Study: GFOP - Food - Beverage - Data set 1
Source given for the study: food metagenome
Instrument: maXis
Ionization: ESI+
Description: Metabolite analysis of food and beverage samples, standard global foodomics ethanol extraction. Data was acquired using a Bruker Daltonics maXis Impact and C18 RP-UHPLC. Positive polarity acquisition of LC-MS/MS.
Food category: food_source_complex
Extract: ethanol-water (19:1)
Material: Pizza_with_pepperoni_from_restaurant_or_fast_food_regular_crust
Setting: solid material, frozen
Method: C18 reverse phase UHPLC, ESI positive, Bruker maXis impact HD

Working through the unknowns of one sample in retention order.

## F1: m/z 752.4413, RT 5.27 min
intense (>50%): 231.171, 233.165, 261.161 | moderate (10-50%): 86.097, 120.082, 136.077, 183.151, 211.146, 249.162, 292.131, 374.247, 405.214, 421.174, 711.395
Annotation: Small ions: 120.082 C8H10N+, 86.097 C5H12N+.

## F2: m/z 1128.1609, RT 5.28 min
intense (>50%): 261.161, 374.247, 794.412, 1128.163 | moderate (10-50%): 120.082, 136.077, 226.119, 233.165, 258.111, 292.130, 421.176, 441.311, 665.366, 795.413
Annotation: Small ions: 120.082 C8H10N+.

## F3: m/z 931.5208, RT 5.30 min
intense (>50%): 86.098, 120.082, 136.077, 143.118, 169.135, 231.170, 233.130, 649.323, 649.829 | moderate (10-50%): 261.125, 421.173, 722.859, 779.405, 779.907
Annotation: Small ions: 120.082 C8H10N+, 86.098 C5H12N+.

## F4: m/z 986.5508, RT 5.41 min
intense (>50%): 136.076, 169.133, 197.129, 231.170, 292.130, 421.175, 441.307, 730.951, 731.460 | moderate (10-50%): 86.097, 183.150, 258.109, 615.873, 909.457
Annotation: Small ions: 86.097 C5H12N+.

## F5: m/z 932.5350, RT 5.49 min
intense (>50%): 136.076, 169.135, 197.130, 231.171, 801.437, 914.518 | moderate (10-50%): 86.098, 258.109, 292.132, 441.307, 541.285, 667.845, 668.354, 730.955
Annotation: Small ions: 86.098 C5H12N+.

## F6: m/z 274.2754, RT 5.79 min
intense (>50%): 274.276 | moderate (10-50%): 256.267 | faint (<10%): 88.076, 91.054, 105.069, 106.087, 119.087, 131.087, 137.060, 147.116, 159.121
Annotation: Tentative composition C16H36NO2+.

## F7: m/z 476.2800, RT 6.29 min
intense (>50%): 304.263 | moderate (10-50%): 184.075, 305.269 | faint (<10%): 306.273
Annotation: Tentative composition C23H43NO7P+. Estimated probability 0.53.
Annotated peaks: 304.263 C20H34NO+
Possible structures for C23H42NO7P [M+H]+ (probability): GP-NAE 18:3, CCC=CCC=CCC=CCCCCCCCC(=O)NCCOP(=O)(O)OCC(O)CO, p=0.26; something else, p=0.74

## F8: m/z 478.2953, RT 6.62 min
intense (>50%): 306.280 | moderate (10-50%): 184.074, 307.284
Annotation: Tentatively GP-NAE 18:2, CCCCCC=CCC=CCCCCCCCC(=O)NCCOP(=O)(O)OCC(O)CO or a related isomer (C23H44NO7P, [M+H]+). Class: Glycerophospholipids. Estimated probability 0.58.
Annotated peaks: 306.280 C20H36NO+; 184.074 C5H15NO4P+
Possible structures for C23H44NO7P [M+H]+ (probability): GP-NAE 18:2, CCCCCC=CCC=CCCCCCCCC(=O)NCCOP(=O)(O)OCC(O)CO, p=0.58; something else, p=0.42

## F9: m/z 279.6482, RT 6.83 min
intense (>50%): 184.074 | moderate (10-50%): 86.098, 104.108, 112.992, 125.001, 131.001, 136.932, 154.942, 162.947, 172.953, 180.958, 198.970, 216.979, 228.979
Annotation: No confident match or formula.

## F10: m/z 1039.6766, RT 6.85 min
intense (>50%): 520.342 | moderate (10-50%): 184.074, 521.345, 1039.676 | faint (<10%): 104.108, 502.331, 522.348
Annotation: Tentative composition C52H101N2O14P2+. This scan alone may not settle the call. Some main peaks are unassigned, so the spectrum may be mixed.

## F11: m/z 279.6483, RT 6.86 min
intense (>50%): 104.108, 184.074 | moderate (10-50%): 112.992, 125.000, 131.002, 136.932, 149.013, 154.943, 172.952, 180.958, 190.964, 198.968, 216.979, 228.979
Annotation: Not annotated.

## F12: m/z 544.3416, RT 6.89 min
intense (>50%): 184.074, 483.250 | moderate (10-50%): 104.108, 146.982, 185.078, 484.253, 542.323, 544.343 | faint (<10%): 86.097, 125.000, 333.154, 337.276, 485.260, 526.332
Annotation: Likely the lipid LPC 20:4 (C28H50NO7P, [M+H]+). Estimated probability 0.73.
Annotated peaks: 544.343 C28H51NO7P+ precursor; 337.276 C21H37O3+; 184.074 C5H15NO4P+; 125.000 C2H6O4P+; 104.108 C5H14NO+; 86.097 C5H12N+

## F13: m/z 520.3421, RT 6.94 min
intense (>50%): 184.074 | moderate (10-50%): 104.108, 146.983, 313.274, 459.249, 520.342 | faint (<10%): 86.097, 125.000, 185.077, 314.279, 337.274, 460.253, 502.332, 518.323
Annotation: Tentatively the lipid LPC 18:2 (C26H50NO7P, [M+H]+). Estimated probability 0.54.
Annotated peaks: 520.342 C26H51NO7P+ precursor; 502.332 C26H49NO6P+; 313.274 C19H37O3+; 184.074 C5H15NO4P+; 125.000 C2H6O4P+; 104.108 C5H14NO+; 86.097 C5H12N+

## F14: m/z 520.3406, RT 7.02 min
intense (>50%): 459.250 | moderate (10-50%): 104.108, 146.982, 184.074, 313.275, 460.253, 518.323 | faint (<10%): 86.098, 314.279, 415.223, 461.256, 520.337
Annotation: Ion formula C26H51NO7P+; adduct and structure open. Some main peaks are unassigned, so the spectrum may be mixed.

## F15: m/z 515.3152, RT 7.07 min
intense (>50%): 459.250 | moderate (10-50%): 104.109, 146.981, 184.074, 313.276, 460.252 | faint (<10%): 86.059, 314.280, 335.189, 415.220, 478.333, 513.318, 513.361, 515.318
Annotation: Formula candidates: C26H47N2O6S+, score 0.10. Mass differences fit C4H8 to 459.250. Small ions: 104.109 C5H14NO+, 86.059 C4H8NO+.

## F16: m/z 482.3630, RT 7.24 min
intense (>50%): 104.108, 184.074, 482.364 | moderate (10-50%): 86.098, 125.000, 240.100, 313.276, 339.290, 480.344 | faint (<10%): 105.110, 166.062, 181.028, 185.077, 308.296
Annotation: Likely the lipid LPC O-16:0 (C24H52NO6P, [M+H]+). Estimated probability 0.75.
Annotated peaks: 482.364 C24H53NO6P+ precursor; 339.290 C21H39O3+; 313.276 C19H37O3+; 240.100 C8H19NO5P+; 184.074 C5H15NO4P+; 125.000 C2H6O4P+; 104.108 C5H14NO+; 86.098 C5H12N+

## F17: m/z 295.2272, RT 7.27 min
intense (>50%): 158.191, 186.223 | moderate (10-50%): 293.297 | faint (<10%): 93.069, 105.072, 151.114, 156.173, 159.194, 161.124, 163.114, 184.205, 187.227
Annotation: Ion formula C18H31O3+; adduct and structure open. This scan alone may not settle the call. Some main peaks are unassigned, so the spectrum may be mixed.

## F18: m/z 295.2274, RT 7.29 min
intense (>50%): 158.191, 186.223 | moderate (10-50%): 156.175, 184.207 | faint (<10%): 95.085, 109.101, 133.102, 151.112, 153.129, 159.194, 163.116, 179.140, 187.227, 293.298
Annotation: Ion formula C18H31O3+; adduct and structure open. This scan alone may not settle the call. Some main peaks are unassigned, so the spectrum may be mixed.

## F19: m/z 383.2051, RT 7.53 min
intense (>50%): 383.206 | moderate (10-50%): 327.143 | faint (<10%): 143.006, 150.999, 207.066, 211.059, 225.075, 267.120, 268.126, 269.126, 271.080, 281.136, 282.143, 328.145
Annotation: Likely Tributyl citrate, CCCCOC(=O)CC(O)(CC(=O)OCCCC)C(=O)OCCCC (C18H32O7, [M+Na]+). Class: Carboxylic acids and derivatives. Estimated probability 0.86.
Annotated peaks: 383.206 C18H32NaO7+ precursor; 327.143 C14H24NaO7+; 281.136 C13H22NaO5+; 271.080 C10H16NaO7+; 267.120 C12H20NaO5+; 225.075 C9H14NaO5+; 211.059 C8H12NaO5+; 207.066 C11H11O4+
Possible structures for C18H32O7 [M+Na]+ (probability): Tributyl citrate, CCCCOC(=O)CC(O)(CC(=O)OCCCC)C(=O)OCCCC, p=0.86; tris(2-methylpropyl) 2-hydroxypropane-1,2,3-tricarboxylate, CC(C)COC(=O)CC(O)(CC(=O)OCC(C)C)C(=O)OCC(C)C, p=0.06; something else, p=0.08

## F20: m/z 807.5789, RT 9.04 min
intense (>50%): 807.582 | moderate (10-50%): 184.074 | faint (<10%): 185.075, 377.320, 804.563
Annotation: Tentative composition C46H81NO8P+. What was isolated is the M+1 isotope of that ion. Estimated probability 0.53.

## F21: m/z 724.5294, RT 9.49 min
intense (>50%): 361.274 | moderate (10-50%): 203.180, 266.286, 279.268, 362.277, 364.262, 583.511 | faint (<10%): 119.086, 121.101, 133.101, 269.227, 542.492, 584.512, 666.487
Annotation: Tentatively the lipid PE O-36:5 (C41H74NO7P, [M+H]+). Estimated probability 0.55.
Annotated peaks: 666.487 C38H69NO6P+; 583.511 C39H67O3+; 361.274 C23H37O3+; 279.268 C19H35O+; 269.227 C20H29+; 266.286 C18H36N+; 203.180 C15H23+; 133.101 C10H13+; 121.101 C9H13+; 119.086 C9H11+

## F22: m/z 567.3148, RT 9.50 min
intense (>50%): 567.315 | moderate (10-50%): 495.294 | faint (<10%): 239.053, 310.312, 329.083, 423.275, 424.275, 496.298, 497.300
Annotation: Formula candidates: C25H47N2O12+, score 0.09.

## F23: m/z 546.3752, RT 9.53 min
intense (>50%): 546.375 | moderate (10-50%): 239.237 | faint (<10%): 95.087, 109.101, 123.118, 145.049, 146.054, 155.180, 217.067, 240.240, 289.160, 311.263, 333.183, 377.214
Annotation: Small ions: 123.118 C9H15+, 95.087 C7H11+.

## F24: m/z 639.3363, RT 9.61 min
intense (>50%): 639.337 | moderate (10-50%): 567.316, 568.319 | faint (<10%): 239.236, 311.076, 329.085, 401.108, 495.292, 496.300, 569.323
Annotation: Tentatively CCCCCCCCCCCCCCCCCC(=O)OCC(COC(=O)C(OC(C)=O)C(OC(C)=O)C(=O)O)OC(C)=O or a related isomer (C31H52O12, [M+Na]+). Class: Carboxylic acids and derivatives. This scan alone may not settle the call. Estimated probability 0.50.
Annotated peaks: 639.337 C31H52NaO12+ precursor; 495.292 C25H44NaO8+
Possible structures for C31H52O12 [M+Na]+ (probability): CCCCCCCCCCCCCCCCCC(=O)OCC(COC(=O)C(OC(C)=O)C(OC(C)=O)C(=O)O)OC(C)=O, p=0.50; something else, p=0.50

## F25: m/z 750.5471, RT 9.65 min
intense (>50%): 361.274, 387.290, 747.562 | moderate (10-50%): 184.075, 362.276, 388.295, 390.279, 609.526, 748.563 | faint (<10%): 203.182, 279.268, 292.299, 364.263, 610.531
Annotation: Tentative composition C43H77NO7P+. Class: Glycerophospholipids. Estimated probability 0.86.
Annotated peaks: 610.531 C37H73NO3P+; 609.526 C41H69O3+; 387.290 C25H39O3+; 361.274 C23H37O3+; 292.299 C20H38N+; 279.268 C19H35O+; 203.182 C15H23+

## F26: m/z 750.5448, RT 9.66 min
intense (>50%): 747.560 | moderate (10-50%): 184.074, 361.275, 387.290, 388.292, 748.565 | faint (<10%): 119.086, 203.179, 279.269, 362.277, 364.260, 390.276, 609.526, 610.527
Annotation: Tentative composition C43H77NO7P+. Some main peaks are unassigned, so the spectrum may be mixed.

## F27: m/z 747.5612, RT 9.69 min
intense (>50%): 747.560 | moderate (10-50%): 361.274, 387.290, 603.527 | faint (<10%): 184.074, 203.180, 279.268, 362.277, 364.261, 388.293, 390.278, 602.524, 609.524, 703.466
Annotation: No confident match or formula.

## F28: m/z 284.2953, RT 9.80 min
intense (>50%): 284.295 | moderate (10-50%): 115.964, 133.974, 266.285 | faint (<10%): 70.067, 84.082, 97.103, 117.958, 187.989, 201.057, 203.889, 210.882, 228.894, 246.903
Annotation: Tentative composition C18H38NO+.

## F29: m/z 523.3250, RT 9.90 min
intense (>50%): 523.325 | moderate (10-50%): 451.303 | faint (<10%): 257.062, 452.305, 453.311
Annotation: C27H48NaO8+; most likely C27H48O8 as [M+Na]+. No structure assigned. Estimated probability 0.77.
